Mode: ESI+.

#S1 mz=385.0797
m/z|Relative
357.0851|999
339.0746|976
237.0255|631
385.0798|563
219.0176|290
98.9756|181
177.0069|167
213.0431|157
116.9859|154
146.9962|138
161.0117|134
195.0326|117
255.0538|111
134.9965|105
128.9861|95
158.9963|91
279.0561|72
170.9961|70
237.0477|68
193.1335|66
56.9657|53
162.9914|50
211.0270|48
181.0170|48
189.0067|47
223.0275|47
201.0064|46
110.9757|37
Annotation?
Mass differences fit CO to 357.0851, CH2O2 to 339.0746. Observed at 0.8 min.

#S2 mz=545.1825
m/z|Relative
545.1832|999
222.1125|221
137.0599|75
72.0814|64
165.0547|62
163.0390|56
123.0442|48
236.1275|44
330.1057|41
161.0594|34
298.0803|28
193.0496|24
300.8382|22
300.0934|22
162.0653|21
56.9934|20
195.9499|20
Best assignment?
The ion is C22H34NaO14+. Another ion of the same compound would help confirm this. Observed at 0.8 min.

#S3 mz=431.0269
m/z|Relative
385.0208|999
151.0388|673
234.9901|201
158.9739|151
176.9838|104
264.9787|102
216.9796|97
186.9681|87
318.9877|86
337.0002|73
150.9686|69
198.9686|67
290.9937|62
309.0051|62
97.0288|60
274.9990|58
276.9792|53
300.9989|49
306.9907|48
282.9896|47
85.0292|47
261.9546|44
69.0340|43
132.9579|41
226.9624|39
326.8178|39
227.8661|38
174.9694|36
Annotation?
Mass differences fit CH2O2 to 385.0208. By mass alone: 97.0288 C5H5O2+. Observed at 0.6 min.

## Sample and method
Sample origin: Solanum tuberosum
Acquired on: Orbitrap
Extract: methanol with 1% acetic acid
Material: tuber skin (periderm)
Accession: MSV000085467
